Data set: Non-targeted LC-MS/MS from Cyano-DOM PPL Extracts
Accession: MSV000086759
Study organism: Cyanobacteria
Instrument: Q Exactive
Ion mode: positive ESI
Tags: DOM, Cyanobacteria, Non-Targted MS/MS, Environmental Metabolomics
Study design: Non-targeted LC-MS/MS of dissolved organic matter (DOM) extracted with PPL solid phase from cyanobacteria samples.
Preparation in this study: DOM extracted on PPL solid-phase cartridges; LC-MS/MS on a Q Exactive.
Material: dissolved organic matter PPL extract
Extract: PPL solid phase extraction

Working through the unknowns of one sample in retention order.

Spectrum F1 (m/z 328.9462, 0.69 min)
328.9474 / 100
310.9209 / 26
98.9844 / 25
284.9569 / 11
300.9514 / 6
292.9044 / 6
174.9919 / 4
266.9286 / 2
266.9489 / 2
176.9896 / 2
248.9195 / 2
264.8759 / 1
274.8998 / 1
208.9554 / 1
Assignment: Mass differences fit CO to 300.9514, CO2 to 284.9569. Formula: undetermined. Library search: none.

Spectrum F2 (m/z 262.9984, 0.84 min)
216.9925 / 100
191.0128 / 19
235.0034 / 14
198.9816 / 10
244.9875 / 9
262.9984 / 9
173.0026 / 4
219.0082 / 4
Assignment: Mass differences fit CO to 235.0034, CH2O2 to 216.9925. Candidate ion formulas, none certain: C5H12O8PS+ 0.27; C7H9N2O5P2+ 0.26; C8H9ClN2O4P+ 0.12. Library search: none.

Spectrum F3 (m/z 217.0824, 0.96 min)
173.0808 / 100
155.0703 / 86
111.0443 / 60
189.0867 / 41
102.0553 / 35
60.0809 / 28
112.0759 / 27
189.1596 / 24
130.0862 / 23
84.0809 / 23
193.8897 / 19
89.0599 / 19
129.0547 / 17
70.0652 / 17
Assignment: Likely formula C8H12N2O5 ([M+H]+, ion C8H13N2O5+). Likely class: Carboxylic acids and derivatives. (p = 0.83).
Assigned peaks: 189.0867: C7H13N2O4+ (loss of CO); 130.0862: C6H12NO2+ (loss of C2HNO3); 129.0547: C6H9O3+ (loss of C2H4N2O2); 112.0759: C6H10NO+ (loss of C2H3NO4); 111.0443: C6H7O2+ (loss of C2H6N2O3); 102.0553: C4H8NO2+ (loss of C4H5NO3); 89.0599: C4H9O2+ (loss of C4H4N2O3); 84.0809: C5H10N+ (loss of C3H3NO5); 70.0652: C4H8N+ (loss of C4H5NO5); 60.0809: C3H10N+ (loss of C5H3NO5)

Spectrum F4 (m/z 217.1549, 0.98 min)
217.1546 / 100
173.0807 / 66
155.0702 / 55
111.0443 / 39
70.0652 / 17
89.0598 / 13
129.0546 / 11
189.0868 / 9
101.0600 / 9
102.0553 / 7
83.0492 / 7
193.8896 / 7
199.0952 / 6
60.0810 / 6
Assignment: Ion formula probably C10H21N2O3+. This scan alone may not settle the call.

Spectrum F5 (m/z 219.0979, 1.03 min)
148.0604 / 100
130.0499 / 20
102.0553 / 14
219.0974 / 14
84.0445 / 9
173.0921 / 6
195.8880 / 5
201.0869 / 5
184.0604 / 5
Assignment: [M+H]+ of C8H14N2O5; probably Alanine glutamate, CC(N)C(=O)NC(CCC(=O)O)C(=O)O or a near isomer. Likely class: Carboxylic acids and derivatives. (p = 0.80).
Chance of each structure for C8H14N2O5 [M+H]+: Alanine glutamate, CC(N)C(=O)NC(CCC(=O)O)C(=O)O: 0.80; something else: 0.20
Assigned peaks: 219.0974: C8H15N2O5+ precursor; 201.0869: C8H13N2O4+ (loss of H2O); 184.0604: C8H10NO4+ (loss of H2O + NH3); 173.0921: C7H13N2O3+ (loss of CH2O2); 148.0604: C5H10NO4+ (loss of C3H5NO); 130.0499: C5H8NO3+ (loss of C3H7NO2); 102.0553: C4H8NO2+ (loss of C4H7NO3); 84.0445: C4H6NO+ (loss of C4H9NO4)

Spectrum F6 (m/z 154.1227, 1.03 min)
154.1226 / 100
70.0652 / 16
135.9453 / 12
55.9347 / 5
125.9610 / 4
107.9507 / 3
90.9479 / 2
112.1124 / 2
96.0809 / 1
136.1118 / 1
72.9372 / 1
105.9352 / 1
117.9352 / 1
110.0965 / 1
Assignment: Likely formula C9H15NO ([M+H]+, ion C9H16NO+).

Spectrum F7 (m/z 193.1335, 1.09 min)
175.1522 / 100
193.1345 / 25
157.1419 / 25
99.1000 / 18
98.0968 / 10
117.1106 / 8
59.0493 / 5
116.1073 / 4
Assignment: Ion formula probably C11H17N2O+. Another ion of the same compound would help confirm this.

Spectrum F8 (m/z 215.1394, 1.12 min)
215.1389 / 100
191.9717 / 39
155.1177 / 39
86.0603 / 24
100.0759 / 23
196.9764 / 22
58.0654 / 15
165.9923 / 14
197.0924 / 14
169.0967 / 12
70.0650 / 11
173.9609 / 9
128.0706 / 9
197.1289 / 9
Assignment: Likely formula C10H18N2O3 ([M+H]+, ion C10H19N2O3+). (p = 0.85).
Chance of each structure for C10H18N2O3 [M+H]+: H-Pro-Val-OH, CC(C)C(NC(=O)C1CCCN1)C(=O)O: 0.12; something else: 0.88
Assigned peaks: 215.1389: C10H19N2O3+ precursor; 197.1289: C10H17N2O2+ (loss of H2O); 169.0967: C8H13N2O2+ (loss of C2H6O); 155.1177: C8H15N2O+ (loss of C2H4O2); 128.0706: C6H10NO2+ (loss of C4H9NO); 100.0759: C5H10NO+ (loss of C5H9NO2); 86.0603: C4H8NO+ (loss of C6H11NO2); 70.0650: C4H8N+ (loss of C6H11NO3); 58.0654: C3H8N+ (loss of C7H11NO3)

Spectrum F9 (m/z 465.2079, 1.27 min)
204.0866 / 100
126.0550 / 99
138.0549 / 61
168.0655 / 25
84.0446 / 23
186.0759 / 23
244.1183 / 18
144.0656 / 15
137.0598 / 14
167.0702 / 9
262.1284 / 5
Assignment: Likely formula C19H32N2O11 ([M+H]+, ion C19H33N2O11+). (p = 0.73).
Chance of each structure for C19H32N2O11 [M+H]+: CC(=O)CC1OC(CO)C(OC2OC(CO)C(O)C(O)C2NC(C)=O)C(O)C1NC(C)=O: 0.30; something else: 0.70
Assigned peaks: 262.1284: C11H20NO6+; 244.1183: C11H18NO5+; 204.0866: C8H14NO5+; 186.0759: C8H12NO4+; 168.0655: C8H10NO3+; 167.0702: C9H11O3+; 144.0656: C6H10NO3+; 138.0549: C7H8NO2+; 137.0598: C8H9O2+; 126.0550: C6H8NO2+; 84.0446: C4H6NO+

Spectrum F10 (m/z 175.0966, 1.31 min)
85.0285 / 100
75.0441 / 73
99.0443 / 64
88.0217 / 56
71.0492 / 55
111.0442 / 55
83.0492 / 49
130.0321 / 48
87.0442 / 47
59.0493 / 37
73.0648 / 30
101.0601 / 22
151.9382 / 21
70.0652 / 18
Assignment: Fragments with one fitting formula: 101.0601 C5H9O2+, 99.0443 C5H7O2+, 87.0442 C4H7O2+, 85.0285 C4H5O2+, 83.0492 C5H7O+, 75.0441 C3H7O2+, 70.0652 C4H8N+, 59.0493 C3H7O+. Formula: undetermined. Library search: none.

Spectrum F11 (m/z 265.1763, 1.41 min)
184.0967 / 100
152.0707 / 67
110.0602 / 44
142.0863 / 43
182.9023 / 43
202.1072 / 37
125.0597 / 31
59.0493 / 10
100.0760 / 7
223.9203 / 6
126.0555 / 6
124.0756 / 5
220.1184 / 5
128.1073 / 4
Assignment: Ion formula probably C11H25N2O5+. (p = 0.51).
Assigned peaks: 220.1184: C9H18NO5+ (loss of C2H7N); 202.1072: C9H16NO4+ (loss of C2H9NO); 184.0967: C9H14NO3+ (loss of C2H11NO2); 152.0707: C8H10NO2+ (loss of C3H15NO3); 142.0863: C7H12NO2+ (loss of C4H13NO3); 128.1073: C7H14NO+ (loss of C4H11NO4); 126.0555: C6H8NO2+ (loss of C5H17NO3); 125.0597: C7H9O2+ (loss of C4H16N2O3); 124.0756: C7H10NO+ (loss of C4H15NO4); 110.0602: C6H8NO+ (loss of C5H17NO4); 100.0760: C5H10NO+ (loss of C6H15NO4); 59.0493: C3H7O+

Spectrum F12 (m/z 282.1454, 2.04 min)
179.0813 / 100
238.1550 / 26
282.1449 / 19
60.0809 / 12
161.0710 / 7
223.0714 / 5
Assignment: Ion formula probably C13H20N3O4+. (p = 0.67).
Assigned peaks: 282.1449: C13H20N3O4+ precursor; 238.1550: C12H20N3O2+ (loss of CO2); 223.0714: C10H11N2O4+ (loss of C3H9N); 179.0813: C9H11N2O2+ (loss of C4H9NO2); 161.0710: C9H9N2O+ (loss of C4H11NO3); 60.0809: C3H10N+

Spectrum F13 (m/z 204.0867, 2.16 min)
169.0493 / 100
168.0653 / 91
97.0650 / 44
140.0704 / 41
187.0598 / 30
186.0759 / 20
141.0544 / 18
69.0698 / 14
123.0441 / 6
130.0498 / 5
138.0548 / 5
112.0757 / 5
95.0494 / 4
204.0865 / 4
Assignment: Likely formula C8H13NO5 ([M+H]+, ion C8H14NO5+). (p = 0.88).
Assigned peaks: 204.0865: C8H14NO5+ precursor; 187.0598: C8H11O5+ (loss of NH3); 186.0759: C8H12NO4+ (loss of H2O); 169.0493: C8H9O4+ (loss of H2O + NH3); 168.0653: C8H10NO3+ (loss of 2 H2O); 141.0544: C7H9O3+ (loss of CH5NO2); 140.0704: C7H10NO2+ (loss of CH2O2 + H2O); 138.0548: C7H8NO2+ (loss of CH6O3); 130.0498: C5H8NO3+ (loss of C3H6O2); 123.0441: C7H7O2+ (loss of CH7NO3); 112.0757: C6H10NO+ (loss of C2H4O4); 97.0650: C6H9O+ (loss of C2H5NO4); 95.0494: C6H7O+ (loss of C2H7NO4); 69.0698: C5H9+ (loss of C3H5NO5)

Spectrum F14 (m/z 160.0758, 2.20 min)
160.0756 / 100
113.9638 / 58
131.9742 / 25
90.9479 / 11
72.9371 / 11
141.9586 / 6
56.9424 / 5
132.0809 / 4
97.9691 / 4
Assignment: Ion formula probably C10H10NO+. This spectrum alone may not be enough to confirm it. Much of the strong signal is not assigned to this ion.

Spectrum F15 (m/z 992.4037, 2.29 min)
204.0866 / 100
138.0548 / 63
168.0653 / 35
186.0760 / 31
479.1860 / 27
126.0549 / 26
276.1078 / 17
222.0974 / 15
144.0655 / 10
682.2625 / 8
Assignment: Tentatively CC(=O)NC1C(O)OC(CO)C(OC2OC(CO)C(O)C(OC3OC(CO)C(O)C(OC4OC(CO)C(O)C(OC5OC(CO)C(O)C(O)C5N)C4NC(C)=O)C3NC(C)=O)C2NC(C)=O)C1O or a related isomer (C38H65N5O25, [M+H]+). Likely class: Organooxygen compounds. (p = 0.51).
Chance of each structure: CC(=O)NC1C(O)OC(CO)C(OC2OC(CO)C(OC3OC(CO)C(OC4OC(CO)C(OC5OC(CO)C(O)C(O)C5N)C(O)C4NC(C)=O)C(O)C3NC(C)=O)C(O)C2NC(C)=O)C1O as [M+H]+: 0.26; CC(=O)NC1C(O)OC(CO)C(OC2OC(CO)C(O)C(OC3OC(CO)C(O)C(OC4OC(CO)C(O)C(OC5OC(CO)C(O)C(O)C5N)C4NC(C)=O)C3NC(C)=O)C2NC(C)=O)C1O as [M+H]+: 0.17; CC(=O)NC1C(O)OC(CO)C(OC2OC(CO)C(OC3OC(CO)C(OC4OC(CO)C(O)C(OC(C)C(=O)O)C4NC(C)=O)C(O)C3NC(C)=O)C(OC(C)C(=O)O)C2NC(C)=O)C1O as [M+NH4]+: 0.10; CC(=O)NC1C(O)OC(CO)C(OC2OC(CO)C(OC3CC(OCC(N)=O)C(OC4OC(CO)C(OC5OC(CO)C(O)C(O)C5N)C(O)C4NC(C)=O)C(CO)O3)C(O)C2NC(C)=O)C1O as [M+H]+: 0.08; opyranose, CC(=O)NC1C(OC2C(CO)OC(OC3C(CO)OC(OC4C(CO)OC(O)C(NC(C)=O)C4OC(C)C(=O)O)C(NC(C)=O)C3O)C(NC(C)=O)C2OC(C)C(=O)O)OC(CO)C(O)C1O as [M+NH4]+: 0.05; something else: 0.34
Assigned peaks: 682.2625: C22H44N5O19+; 204.0866: C8H14NO5+; 186.0760: C8H12NO4+; 168.0653: C8H10NO3+; 144.0655: C6H10NO3+; 138.0548: C7H8NO2+; 126.0549: C6H8NO2+

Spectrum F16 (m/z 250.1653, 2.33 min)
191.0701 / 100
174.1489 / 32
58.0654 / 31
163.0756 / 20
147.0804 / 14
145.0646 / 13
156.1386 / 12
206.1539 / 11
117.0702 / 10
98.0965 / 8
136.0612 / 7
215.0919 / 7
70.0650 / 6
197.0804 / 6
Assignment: Ion formula probably C11H24NO5+. This scan alone may not settle the call.

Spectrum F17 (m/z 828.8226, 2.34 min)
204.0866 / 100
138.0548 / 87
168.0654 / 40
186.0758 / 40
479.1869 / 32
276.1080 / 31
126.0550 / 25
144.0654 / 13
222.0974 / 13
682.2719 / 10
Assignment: Fragments with one fitting formula: 144.0654 C6H10NO3+, 126.0550 C6H8NO2+. Formula: undetermined. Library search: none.

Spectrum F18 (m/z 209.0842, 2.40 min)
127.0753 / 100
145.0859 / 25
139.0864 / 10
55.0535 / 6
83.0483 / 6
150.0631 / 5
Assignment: Candidate ion formulas, none certain: C8H17O4S+ 0.84. If right, neutral C8H16O4S, [M+H]+. If C8H17O4S+: assigned ions: 145.0859 C7H13O3+, 127.0753 C7H11O2+, 83.0483 C5H7O+, 55.0535 C4H7+. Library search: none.

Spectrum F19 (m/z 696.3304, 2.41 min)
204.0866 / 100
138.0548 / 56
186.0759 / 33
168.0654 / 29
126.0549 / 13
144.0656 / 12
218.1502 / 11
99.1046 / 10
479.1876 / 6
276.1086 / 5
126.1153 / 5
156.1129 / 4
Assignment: Ion formula probably C28H50N5O15+. (p = 0.64).
Assigned peaks: 479.1876: C19H31N2O12+; 218.1502: C9H20N3O3+; 204.0866: C8H14NO5+; 186.0759: C8H12NO4+; 168.0654: C8H10NO3+; 156.1129: C7H14N3O+; 144.0656: C6H10NO3+; 138.0548: C7H8NO2+; 126.0549: C6H8NO2+

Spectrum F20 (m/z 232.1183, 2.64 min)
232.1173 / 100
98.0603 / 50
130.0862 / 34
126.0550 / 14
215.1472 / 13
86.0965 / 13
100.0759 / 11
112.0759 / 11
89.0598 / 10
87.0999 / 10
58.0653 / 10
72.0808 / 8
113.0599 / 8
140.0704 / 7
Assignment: Likely formula C10H17NO5 ([M+H]+, ion C10H18NO5+). (p = 0.82).
Assigned peaks: 232.1173: C10H18NO5+ precursor; 140.0704: C7H10NO2+ (loss of C3H8O3); 130.0862: C6H12NO2+ (loss of C4H6O3); 126.0550: C6H8NO2+ (loss of C4H10O3); 113.0599: C6H9O2+ (loss of C4H9NO3); 112.0759: C6H10NO+ (loss of C4H8O4); 100.0759: C5H10NO+ (loss of C5H8O4); 98.0603: C5H8NO+ (loss of C5H10O4); 89.0598: C4H9O2+ (loss of C6H9NO3); 86.0965: C5H12N+ (loss of C5H6O5); 72.0808: C4H10N+ (loss of C6H8O5); 58.0653: C3H8N+ (loss of C7H10O5)

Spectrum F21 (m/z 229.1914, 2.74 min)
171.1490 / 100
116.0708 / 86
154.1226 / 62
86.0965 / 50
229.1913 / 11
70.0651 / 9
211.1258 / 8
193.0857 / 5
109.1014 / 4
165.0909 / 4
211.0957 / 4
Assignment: Tentatively CC(=O)CC(C)NCCCCCNC(C)=O or a related isomer (C12H24N2O2, [M+H]+). (p = 0.50).
Chance of each structure for C12H24N2O2 [M+H]+: CC(=O)CC(C)NCCCCCNC(C)=O: 0.27; something else: 0.73
Assigned peaks: 229.1913: C12H25N2O2+ precursor; 171.1490: C9H19N2O+ (loss of C3H6O); 154.1226: C9H16NO+ (loss of C3H9NO); 116.0708: C5H10NO2+ (loss of C7H15N); 109.1014: C8H13+ (loss of C4H12N2O2); 86.0965: C5H12N+ (loss of C7H13NO2); 70.0651: C4H8N+ (loss of C8H17NO2)

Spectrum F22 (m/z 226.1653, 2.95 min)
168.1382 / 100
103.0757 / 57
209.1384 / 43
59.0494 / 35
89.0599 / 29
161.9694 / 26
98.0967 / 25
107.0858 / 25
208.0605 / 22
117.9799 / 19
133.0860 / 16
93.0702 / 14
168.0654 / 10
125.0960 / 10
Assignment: Composition C9H24NO5+; not identified further. (p = 1.00).
Assigned peaks: 209.1384: C9H21O5+ (loss of NH3); 133.0860: C6H13O3+ (loss of C3H11NO2); 125.0960: C8H13O+ (loss of CH11NO4); 107.0858: C8H11+ (loss of CH13NO5); 103.0757: C5H11O2+ (loss of C4H13NO3); 93.0702: C7H9+ (loss of C2H15NO5); 89.0599: C4H9O2+ (loss of C5H15NO3); 59.0494: C3H7O+ (loss of C6H17NO4)

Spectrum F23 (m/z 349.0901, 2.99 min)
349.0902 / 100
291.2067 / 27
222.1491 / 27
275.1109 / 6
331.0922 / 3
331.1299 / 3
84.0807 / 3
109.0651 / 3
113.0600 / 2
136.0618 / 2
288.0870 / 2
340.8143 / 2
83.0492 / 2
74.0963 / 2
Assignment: Composition C15H18NaO8+; not identified further. Another ion of the same compound would help confirm this.

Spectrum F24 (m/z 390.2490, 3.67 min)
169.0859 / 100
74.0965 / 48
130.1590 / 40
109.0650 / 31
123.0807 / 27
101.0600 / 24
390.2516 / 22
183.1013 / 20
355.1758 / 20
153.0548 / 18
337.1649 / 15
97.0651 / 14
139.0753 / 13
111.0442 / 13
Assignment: Ion formula probably C19H36NO7+. (p = 0.65).
Assigned peaks: 390.2516: C19H36NO7+ precursor; 183.1013: C10H15O3+; 169.0859: C9H13O3+; 153.0548: C8H9O3+; 139.0753: C8H11O2+; 123.0807: C8H11O+; 111.0442: C6H7O2+; 109.0650: C7H9O+; 101.0600: C5H9O2+; 97.0651: C6H9O+

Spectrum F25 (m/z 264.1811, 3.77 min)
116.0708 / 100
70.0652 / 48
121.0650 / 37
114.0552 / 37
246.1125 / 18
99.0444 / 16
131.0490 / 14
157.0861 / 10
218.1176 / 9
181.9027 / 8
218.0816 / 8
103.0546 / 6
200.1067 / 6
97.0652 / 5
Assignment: Composition C12H26NO5+; not identified further. This scan alone may not settle the call. (p = 0.93).
Assigned peaks: 131.0490: C9H7O+ (loss of C3H19NO4); 121.0650: C8H9O+ (loss of C4H17NO4); 103.0546: C8H7+ (loss of C4H19NO5); 99.0444: C5H7O2+ (loss of C7H19NO3); 97.0652: C6H9O+ (loss of C6H17NO4)

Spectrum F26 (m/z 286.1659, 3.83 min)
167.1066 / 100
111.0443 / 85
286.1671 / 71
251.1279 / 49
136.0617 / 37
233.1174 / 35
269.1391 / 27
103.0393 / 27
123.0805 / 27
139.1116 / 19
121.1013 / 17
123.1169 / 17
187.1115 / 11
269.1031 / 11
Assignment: Mass differences fit NH3 to 269.1391, H2O + NH3 to 251.1279. Candidate ion formulas, none certain: C14H24NO5+ 0.85. If right, neutral C14H20O5, [M+NH4]+. If C14H24NO5+: main product ions: 269.1391 C14H21O5+, 251.1279 C14H19O4+, 233.1174 C14H17O3+, 187.1115 C13H15O+, 167.1066 C10H15O2+, 139.1116 C9H15O+, 123.1169 C9H15+, 123.0805 C8H11O+, 121.1013 C9H13+, 111.0443 C6H7O2+, 103.0393 C4H7O3+. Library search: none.

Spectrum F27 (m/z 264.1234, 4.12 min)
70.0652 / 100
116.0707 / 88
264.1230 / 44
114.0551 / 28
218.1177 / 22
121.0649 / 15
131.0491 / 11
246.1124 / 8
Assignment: Tentatively O=C(O)C1CCCN1C(=O)C(O)Cc1ccccc1 (C14H17NO4, [M+H]+). (p = 0.63).
Chance of each structure for C14H17NO4 [M+H]+: O=C(O)C1CCCN1C(=O)C(O)Cc1ccccc1: 0.63; something else: 0.37
Assigned peaks: 264.1230: C14H18NO4+ precursor; 246.1124: C14H16NO3+ (loss of H2O); 218.1177: C13H16NO2+ (loss of CH2O2); 131.0491: C9H7O+ (loss of C5H11NO3); 121.0649: C8H9O+ (loss of C6H9NO3); 116.0707: C5H10NO2+ (loss of C9H8O2); 114.0551: C5H8NO2+ (loss of C9H10O2); 70.0652: C4H8N+ (loss of C10H10O4)

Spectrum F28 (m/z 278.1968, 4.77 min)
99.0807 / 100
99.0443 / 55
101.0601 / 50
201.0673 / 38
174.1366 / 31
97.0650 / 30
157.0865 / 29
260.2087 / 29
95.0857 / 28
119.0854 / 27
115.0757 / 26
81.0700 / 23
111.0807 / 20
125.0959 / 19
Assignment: Likely formula C13H24O5 ([M+NH4]+, ion C13H28NO5+). This scan alone may not settle the call. (p = 0.86).
Assigned peaks: 125.0959: C8H13O+ (loss of C5H15NO4); 119.0854: C9H11+ (loss of C4H17NO5); 115.0757: C6H11O2+ (loss of C7H17NO3); 111.0807: C7H11O+ (loss of C6H17NO4); 101.0601: C5H9O2+ (loss of C8H19NO3); 99.0807: C6H11O+ (loss of C7H17NO4); 99.0443: C5H7O2+ (loss of C8H21NO3); 97.0650: C6H9O+ (loss of C7H19NO4); 95.0857: C7H11+ (loss of C6H17NO5); 81.0700: C6H9+ (loss of C7H19NO5)

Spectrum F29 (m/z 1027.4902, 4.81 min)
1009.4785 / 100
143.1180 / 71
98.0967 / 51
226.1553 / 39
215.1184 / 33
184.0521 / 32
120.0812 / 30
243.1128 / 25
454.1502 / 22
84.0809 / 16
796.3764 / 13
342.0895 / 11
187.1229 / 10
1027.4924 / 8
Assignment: Mass differences fit H2O to 1009.4785. Fragments with one fitting formula: 143.1180 C7H15N2O+, 120.0812 C8H10N+, 98.0967 C6H12N+, 84.0809 C5H10N+. Formula: undetermined. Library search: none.
